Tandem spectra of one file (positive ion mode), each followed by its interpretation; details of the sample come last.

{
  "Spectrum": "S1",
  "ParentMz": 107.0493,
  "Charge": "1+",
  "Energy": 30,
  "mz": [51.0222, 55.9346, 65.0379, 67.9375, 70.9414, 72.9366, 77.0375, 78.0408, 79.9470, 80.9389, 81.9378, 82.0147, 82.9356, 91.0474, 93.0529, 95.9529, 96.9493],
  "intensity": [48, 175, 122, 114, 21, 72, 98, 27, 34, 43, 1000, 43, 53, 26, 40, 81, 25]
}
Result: Best ion formula, uncertain: C7H7O+. The call may need more than this one scan. Much of the strong signal is not assigned to this ion. Eluted at 3.6 min.

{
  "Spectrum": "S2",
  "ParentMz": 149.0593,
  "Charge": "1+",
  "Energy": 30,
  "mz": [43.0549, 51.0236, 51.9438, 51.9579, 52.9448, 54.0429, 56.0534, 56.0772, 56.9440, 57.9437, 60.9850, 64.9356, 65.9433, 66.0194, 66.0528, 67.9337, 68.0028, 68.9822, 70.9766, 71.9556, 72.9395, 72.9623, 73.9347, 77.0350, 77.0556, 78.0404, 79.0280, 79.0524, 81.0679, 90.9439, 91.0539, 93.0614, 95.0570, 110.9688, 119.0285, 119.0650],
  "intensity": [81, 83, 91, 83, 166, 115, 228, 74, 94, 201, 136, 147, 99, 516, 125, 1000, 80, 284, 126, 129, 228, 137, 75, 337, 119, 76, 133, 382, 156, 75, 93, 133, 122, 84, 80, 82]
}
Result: Best ion formula, uncertain: C9H9O2+. Much of the strong signal is not assigned to this ion. Eluted at 3.6 min.

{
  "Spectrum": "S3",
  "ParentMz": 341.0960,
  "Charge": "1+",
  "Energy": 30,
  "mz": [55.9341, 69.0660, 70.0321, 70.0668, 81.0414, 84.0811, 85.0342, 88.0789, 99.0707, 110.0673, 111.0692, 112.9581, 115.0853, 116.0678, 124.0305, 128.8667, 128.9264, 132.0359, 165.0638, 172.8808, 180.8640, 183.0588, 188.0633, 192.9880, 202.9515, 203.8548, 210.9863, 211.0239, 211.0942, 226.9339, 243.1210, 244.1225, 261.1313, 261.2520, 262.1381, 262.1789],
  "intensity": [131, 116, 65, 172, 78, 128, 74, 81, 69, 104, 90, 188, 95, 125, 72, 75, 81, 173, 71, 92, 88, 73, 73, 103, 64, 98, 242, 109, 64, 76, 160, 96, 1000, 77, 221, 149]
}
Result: Losses from the precursor: HPO3 to 261.1313, H3PO4 to 243.1210. Fragments with one fitting formula: 84.0811 C5H10N+. Formula: undetermined. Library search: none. Eluted at 3.6 min.

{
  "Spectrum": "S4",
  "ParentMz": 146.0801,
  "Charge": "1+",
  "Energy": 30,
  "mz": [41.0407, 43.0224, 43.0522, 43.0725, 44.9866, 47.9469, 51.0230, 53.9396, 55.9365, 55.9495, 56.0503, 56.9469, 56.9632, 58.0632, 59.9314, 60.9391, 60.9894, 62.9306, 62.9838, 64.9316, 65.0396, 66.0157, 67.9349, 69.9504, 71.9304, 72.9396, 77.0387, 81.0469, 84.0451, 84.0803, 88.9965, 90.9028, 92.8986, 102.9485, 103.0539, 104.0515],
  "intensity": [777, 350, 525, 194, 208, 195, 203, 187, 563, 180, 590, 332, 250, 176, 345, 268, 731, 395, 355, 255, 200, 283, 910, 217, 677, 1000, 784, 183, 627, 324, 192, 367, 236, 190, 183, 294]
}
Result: Best ion formula, uncertain: C6H12NO3+. The call may need more than this one scan. Much of the strong signal is not assigned to this ion. Eluted at 3.7 min.

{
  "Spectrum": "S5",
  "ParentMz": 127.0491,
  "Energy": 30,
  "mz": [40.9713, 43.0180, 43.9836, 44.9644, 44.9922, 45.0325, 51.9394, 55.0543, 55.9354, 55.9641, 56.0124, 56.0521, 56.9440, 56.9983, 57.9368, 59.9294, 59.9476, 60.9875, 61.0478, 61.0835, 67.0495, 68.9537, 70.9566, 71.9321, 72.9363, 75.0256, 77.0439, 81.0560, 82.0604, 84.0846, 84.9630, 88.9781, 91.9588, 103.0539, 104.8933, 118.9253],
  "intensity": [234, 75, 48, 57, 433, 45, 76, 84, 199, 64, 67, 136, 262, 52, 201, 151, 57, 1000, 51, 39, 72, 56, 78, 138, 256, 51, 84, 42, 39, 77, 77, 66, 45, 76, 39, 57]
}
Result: Fragments with one fitting formula: 56.0124 C2H2NO+, 55.0543 C4H7+, 43.0180 C2H3O+. Formula: undetermined. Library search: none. Eluted at 3.7 min.

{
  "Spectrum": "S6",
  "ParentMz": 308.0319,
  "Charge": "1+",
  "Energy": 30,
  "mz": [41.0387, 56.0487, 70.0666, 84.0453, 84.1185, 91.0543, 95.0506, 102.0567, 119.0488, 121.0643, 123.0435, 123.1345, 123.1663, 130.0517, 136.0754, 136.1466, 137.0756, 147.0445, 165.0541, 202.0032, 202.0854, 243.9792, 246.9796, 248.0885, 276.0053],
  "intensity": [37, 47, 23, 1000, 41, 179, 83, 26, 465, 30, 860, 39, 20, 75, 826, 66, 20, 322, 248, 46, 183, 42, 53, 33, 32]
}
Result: Fragments with one fitting formula: 91.0543 C7H7+, 84.0453 C4H6NO+. Commonly read as 91.0543 (benzyl or tropylium), 84.0453 (glutamate or glutamine fragment), though other structures fit. Formula candidates: C14H11ClNO5+ (score 0.09, explains 77%). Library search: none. Eluted at 3.7 min.

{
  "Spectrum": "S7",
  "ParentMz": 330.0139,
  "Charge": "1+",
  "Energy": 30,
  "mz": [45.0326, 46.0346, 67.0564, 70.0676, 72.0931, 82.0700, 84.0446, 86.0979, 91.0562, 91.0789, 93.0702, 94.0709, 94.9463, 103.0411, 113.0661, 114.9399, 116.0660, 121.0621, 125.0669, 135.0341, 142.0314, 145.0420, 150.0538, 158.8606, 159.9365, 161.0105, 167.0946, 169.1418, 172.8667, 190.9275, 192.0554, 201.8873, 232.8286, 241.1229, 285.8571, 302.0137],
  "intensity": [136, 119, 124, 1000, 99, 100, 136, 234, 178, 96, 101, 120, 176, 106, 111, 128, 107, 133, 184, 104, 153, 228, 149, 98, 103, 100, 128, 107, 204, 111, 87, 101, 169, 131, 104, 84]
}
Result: Fragments with one fitting formula: 93.0702 C7H9+, 84.0446 C4H6NO+. Formula: undetermined. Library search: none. Eluted at 3.7 min.

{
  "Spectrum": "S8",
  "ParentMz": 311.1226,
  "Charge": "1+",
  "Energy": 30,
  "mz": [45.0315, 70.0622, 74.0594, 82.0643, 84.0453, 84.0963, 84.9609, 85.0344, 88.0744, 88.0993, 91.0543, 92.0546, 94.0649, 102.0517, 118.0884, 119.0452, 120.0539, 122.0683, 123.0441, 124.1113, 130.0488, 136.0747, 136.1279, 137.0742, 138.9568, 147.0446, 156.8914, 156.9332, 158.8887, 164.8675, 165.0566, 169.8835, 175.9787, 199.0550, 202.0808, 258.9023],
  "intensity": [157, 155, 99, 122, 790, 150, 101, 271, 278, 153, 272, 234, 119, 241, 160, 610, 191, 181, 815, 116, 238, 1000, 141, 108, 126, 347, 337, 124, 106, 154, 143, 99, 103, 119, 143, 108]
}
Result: The ion is C14H19N2O6+. Eluted at 3.7 min.

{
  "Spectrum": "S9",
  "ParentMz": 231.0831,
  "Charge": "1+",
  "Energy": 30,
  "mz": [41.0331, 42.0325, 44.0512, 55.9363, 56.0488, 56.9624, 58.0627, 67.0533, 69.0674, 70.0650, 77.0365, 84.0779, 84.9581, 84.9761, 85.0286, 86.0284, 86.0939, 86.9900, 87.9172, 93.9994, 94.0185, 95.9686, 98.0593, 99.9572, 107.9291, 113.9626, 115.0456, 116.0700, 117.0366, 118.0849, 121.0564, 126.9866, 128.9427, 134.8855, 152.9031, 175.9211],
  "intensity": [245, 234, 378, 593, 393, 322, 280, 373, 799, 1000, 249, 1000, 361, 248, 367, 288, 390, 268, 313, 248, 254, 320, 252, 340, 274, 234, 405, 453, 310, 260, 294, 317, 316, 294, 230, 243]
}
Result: Fragments with one fitting formula: 56.0488 C3H6N+. Formula: undetermined. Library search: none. Eluted at 3.7 min.

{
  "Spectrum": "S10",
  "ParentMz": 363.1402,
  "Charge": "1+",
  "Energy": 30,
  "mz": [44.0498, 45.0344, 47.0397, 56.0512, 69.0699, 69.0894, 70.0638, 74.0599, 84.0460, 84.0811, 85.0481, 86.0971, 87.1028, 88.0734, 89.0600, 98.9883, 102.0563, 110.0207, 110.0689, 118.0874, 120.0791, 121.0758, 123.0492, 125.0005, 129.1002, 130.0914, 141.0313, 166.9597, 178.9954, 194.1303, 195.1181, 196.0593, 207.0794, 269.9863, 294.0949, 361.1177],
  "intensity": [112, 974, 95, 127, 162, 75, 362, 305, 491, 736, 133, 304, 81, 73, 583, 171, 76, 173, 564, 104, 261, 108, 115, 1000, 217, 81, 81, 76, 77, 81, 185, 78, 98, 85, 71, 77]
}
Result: Fragments with one fitting formula: 121.0758 C7H9N2+, 89.0600 C4H9O2+, 86.0971 C5H12N+, 84.0811 C5H10N+, 74.0599 C3H8NO+, 69.0699 C5H9+, 45.0344 C2H5O+, 44.0498 C2H6N+. Commonly read as 89.0600 (polyethylene glycol unit), 86.0971 (leucine or isoleucine immonium), 84.0811 (lysine or pipecolate immonium), though other structures fit. Formula: undetermined. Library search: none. Eluted at 3.9 min.

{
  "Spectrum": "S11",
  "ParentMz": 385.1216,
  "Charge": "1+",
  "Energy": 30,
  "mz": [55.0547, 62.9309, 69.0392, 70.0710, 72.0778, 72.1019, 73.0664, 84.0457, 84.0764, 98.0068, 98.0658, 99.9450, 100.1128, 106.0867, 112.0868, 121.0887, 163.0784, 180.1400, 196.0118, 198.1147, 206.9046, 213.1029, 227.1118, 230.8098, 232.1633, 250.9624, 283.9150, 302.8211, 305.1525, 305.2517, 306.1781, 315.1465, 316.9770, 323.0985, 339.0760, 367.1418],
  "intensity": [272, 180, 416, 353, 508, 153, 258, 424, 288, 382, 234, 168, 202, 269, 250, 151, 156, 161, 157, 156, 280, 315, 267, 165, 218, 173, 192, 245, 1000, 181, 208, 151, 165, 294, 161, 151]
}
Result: Fragments with one fitting formula: 112.0868 C5H10N3+, 106.0867 C4H12NO2+, 100.1128 C6H14N+, 55.0547 C4H7+. Formula: undetermined. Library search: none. Eluted at 3.9 min.

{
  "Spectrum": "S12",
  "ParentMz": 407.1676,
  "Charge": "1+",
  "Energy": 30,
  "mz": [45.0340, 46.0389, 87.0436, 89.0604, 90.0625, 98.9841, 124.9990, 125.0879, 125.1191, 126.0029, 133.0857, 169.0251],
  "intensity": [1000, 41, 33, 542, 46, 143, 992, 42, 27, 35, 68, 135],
  "annotation": ["C2H5O+", "", "", "C4H9O2+", "", "H4O4P+", "C2H6O4P+", "", "", "", "C6H13O3+", ""]
}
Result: Best ion formula, uncertain: C14H32O11P+. Another ion of the same compound would help confirm this. (p = 0.73). Eluted at 3.9 min.

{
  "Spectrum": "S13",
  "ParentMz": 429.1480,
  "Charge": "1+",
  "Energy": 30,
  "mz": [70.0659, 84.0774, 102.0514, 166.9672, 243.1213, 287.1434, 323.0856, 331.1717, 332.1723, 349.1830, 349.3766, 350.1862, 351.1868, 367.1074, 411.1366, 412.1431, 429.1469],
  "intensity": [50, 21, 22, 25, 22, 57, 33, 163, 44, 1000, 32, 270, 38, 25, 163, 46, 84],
  "annotation": ["", "", "", "", "", "", "", "C14H28NaO7+ (loss of H3PO4)", "", "C14H30NaO8+ (loss of HPO3)", "", "", "", "", "", "", "C14H31NaO11P+ (precursor)"]
}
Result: Likely formula C14H31O11P ([M+Na]+, ion C14H31NaO11P+). Likely class: Organic phosphoric acids and derivatives. Another ion of the same compound would help confirm this. (p = 0.89). Eluted at 4.0 min.

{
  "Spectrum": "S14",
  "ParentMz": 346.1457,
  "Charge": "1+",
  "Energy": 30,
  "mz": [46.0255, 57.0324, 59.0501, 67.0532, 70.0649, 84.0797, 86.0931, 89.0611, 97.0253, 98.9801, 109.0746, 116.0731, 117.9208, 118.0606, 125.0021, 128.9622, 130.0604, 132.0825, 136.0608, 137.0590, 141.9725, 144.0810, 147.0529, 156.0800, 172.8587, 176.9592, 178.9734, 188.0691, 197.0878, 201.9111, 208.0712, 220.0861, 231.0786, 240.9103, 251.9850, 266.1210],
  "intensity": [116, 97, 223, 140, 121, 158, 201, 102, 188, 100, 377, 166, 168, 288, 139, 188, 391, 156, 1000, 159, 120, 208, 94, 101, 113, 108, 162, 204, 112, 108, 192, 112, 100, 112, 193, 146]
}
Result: Fragments with one fitting formula: 144.0810 C10H10N+, 70.0649 C4H8N+. Formula: undetermined. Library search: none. Eluted at 4.0 min.

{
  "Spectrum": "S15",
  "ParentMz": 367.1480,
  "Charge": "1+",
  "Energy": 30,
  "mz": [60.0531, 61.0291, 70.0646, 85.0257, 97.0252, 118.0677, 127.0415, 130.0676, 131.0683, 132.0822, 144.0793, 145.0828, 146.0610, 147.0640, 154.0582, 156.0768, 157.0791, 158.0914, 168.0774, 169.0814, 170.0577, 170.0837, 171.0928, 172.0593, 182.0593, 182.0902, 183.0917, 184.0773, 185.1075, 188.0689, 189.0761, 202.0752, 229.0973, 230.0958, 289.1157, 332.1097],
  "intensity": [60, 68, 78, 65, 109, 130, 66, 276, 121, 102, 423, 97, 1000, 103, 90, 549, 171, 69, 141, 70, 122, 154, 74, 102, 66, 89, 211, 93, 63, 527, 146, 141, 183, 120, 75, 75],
  "annotation": ["", "C2H5O2+", "C4H8N+", "", "", "", "", "", "", "", "", "", "C9H8NO+", "", "", "", "", "", "C9H12O3+•", "", "C8H10O4+•", "C11H10N2+•", "C11H11N2+", "", "C12H8NO+", "", "C12H11N2+", "", "C12H13N2+", "", "C8H13O5+", "", "C13H13N2O2+", "", "", ""]
}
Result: Best ion formula, uncertain: C17H23N2O7+. The call may need more than this one scan. (p = 0.64). Eluted at 4.0 min.

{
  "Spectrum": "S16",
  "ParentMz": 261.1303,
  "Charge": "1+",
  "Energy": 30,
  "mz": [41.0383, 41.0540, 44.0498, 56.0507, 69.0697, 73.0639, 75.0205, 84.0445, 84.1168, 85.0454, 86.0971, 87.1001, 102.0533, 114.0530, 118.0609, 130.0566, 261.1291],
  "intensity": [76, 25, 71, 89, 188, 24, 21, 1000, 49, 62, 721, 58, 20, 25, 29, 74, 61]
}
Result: Fragments with one fitting formula: 84.0445 C4H6NO+, 69.0697 C5H9+, 44.0498 C2H6N+, 41.0383 C3H5+. Commonly read as 84.0445 (glutamate or glutamine fragment), though other structures fit. Formula: undetermined. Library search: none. Eluted at 4.0 min.

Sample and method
Mass spectrometer: Agilent 6530 QTOF
Preparation in this study: Serum extracted with chloroform/methanol/water; aqueous phase for metabolomics, organic phase for lipidomics; reversed-phase C18, Agilent 6530 QTOF, MS-only mode with pooled QC MS/MS.
Method: metabolomics, positive mode, reversed phase C18, Agilent 6530 QTOF
Run type: pooled QC
Sample: material: Blood (serum); chromatography: Reversed phase; Agilent ZORBAX Eclipse Plus C18 (50 x 2.1mm,1.8um)
Data set: A multi-omic census reveals obesity-associated microRNA miR-let-7 as novel instigator of adipose mitochondrial dysfunction and of intergenerational metabolic decline.
